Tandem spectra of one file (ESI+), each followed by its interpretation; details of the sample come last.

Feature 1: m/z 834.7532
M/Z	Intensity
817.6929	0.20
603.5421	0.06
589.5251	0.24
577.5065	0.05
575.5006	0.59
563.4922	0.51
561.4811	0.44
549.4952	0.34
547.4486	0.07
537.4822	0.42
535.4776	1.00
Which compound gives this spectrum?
Ion formula probably C52H100NO6+. This scan alone may not settle the call. Eluted at 27.3 min.

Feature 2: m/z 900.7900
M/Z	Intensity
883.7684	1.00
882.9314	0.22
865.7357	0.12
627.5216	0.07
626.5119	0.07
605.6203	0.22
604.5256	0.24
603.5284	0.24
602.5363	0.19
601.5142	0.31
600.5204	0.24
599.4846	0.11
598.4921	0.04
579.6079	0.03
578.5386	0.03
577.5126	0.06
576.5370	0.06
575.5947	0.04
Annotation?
The ion is C57H104NO6+. The selected precursor is its M+2 isotope peak. Eluted at 27.4 min.

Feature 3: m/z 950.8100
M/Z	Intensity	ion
677.5499	0.15	C45H73O4+
653.5508	0.83	C43H73O4+
651.5346	0.99	C43H71O4+
603.5352	0.24	C39H71O4+
601.5200	1.00	C39H69O4+
575.5037	0.21	C37H67O4+
339.2898	0.18	C21H39O3+
315.2683	0.21	C22H35O+
265.2528	0.24	C18H33O+
263.2372	0.21	C18H31O+
203.1799	0.21	C15H23+
161.1326	0.16	C12H17+
149.1326	0.19	C11H17+
147.1171	0.17	C11H15+
145.1013	0.17	C11H13+
135.1170	0.35	C10H15+
133.1013	0.30	C10H13+
131.0857	0.23	C10H11+
123.1169	0.22	C9H15+
121.1013	0.42	C9H13+
119.0856	0.31	C9H11+
109.1012	0.41	C8H13+
107.0855	0.22	C8H11+
105.0698	0.27	C8H9+
97.1011	0.17	C7H13+
95.0854	0.59	C7H11+
93.0697	0.30	C7H9+
91.0540	0.29	C7H7+
Annotation?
Ion formula probably C61H108NO6+. Eluted at 27.4 min.

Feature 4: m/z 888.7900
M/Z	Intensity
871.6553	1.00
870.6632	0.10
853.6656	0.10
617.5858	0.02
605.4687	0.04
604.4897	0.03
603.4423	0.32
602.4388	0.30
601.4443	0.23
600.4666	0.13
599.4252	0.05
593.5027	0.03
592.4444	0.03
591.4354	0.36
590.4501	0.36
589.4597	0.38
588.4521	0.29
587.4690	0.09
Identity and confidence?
Ion formula probably C56H104NO6+. The selected precursor is its M+2 isotope peak. Eluted at 27.4 min.

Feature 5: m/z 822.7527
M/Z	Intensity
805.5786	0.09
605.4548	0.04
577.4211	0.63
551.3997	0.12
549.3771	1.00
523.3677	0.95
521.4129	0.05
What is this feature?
Ion formula probably C51H100NO6+. Much of the strong signal is not assigned to this ion. Eluted at 27.6 min.

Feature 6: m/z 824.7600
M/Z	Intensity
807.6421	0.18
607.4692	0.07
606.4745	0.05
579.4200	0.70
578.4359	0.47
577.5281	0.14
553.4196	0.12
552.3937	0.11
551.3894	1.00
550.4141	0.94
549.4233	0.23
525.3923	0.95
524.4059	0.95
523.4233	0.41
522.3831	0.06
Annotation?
Ion formula probably C51H100NO6+. The selected precursor is its M+2 isotope peak. Eluted at 27.6 min.

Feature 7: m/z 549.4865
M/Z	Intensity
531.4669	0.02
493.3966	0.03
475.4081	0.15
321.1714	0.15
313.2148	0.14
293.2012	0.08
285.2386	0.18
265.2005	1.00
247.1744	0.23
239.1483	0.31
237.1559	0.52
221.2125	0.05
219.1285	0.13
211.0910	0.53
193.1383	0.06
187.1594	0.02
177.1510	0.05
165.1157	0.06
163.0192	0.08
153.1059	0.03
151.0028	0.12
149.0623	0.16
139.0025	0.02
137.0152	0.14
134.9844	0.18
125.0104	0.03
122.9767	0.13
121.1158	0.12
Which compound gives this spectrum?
The ion is C35H65O4+. This scan alone may not settle the call. Much of the strong signal is not assigned to this ion. Eluted at 27.6 min.

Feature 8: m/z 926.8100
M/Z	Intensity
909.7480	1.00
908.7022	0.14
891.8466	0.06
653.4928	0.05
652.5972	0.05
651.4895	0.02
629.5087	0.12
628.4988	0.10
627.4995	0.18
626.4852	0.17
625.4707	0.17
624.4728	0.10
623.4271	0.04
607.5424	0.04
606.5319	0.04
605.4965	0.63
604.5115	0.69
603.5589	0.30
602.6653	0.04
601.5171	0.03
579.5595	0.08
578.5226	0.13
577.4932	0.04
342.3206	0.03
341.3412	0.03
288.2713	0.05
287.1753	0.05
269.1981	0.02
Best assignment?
Ion formula probably C59H106NO6+. The selected precursor is its M+2 isotope peak. Eluted at 27.6 min.

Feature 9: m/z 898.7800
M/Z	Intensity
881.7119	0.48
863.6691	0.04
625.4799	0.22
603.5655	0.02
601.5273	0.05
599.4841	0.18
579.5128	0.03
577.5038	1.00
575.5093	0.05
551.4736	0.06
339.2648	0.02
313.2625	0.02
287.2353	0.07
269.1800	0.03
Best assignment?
Ion formula probably C57H104NO6+. This scan alone may not settle the call. Eluted at 27.6 min.

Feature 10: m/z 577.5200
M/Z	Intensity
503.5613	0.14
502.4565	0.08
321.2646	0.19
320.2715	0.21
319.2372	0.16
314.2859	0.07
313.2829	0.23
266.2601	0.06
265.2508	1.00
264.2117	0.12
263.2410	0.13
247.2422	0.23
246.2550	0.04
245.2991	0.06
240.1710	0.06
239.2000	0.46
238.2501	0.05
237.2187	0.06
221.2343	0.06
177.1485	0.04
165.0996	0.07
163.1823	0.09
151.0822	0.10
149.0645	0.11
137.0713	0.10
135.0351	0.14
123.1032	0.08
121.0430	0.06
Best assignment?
Ion formula probably C37H69O4+. This scan alone may not settle the call. Eluted at 27.6 min.

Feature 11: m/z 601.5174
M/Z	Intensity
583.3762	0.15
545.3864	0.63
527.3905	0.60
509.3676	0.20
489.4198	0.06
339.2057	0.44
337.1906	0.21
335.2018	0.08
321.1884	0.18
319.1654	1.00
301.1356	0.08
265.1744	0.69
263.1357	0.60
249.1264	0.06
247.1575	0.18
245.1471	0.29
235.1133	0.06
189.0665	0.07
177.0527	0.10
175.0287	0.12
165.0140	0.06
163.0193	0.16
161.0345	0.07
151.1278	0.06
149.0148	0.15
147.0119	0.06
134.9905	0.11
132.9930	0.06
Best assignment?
Ion formula probably C39H69O4+. This scan alone may not settle the call. Much of the strong signal is not assigned to this ion. Eluted at 27.7 min.

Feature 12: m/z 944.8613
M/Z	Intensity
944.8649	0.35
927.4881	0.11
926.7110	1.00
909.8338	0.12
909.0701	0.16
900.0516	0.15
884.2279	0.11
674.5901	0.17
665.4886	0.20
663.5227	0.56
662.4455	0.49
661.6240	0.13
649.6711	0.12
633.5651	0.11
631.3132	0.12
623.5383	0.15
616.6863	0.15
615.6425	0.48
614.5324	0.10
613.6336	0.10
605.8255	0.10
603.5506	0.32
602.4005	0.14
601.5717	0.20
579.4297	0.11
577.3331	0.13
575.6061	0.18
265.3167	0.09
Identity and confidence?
Ion formula probably C60H114NO6+. Eluted at 27.7 min.

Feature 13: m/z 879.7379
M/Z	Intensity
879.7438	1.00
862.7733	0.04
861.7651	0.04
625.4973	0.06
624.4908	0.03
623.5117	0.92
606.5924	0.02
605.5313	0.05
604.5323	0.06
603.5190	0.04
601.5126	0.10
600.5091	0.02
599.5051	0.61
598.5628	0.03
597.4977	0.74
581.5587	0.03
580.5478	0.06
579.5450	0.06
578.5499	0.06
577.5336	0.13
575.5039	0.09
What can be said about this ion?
Ion formula probably C55H100NaO6+. This scan alone may not settle the call. Eluted at 27.7 min.

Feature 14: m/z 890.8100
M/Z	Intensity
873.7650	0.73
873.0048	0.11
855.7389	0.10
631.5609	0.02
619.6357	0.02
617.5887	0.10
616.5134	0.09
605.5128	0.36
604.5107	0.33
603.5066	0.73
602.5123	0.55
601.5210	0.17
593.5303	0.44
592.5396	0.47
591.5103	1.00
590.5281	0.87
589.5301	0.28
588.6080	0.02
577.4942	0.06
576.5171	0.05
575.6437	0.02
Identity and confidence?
The ion is C56H106NO6+. The selected precursor is its M+2 isotope peak. Eluted at 27.9 min.

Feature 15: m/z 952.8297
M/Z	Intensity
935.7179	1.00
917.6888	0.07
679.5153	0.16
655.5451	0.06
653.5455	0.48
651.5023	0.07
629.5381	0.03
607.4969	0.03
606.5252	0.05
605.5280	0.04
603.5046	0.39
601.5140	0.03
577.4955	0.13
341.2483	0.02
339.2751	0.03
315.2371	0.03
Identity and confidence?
The ion is C61H110NO6+. Much of the strong signal is not assigned to this ion. Eluted at 27.9 min.

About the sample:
Organism or sample type: Homo sapiens
MS platform: LTQ Velos ETD
Method: LC-MS/MS lipidomics, positive mode
Clinical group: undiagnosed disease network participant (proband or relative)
Material: blood plasma
Dataset: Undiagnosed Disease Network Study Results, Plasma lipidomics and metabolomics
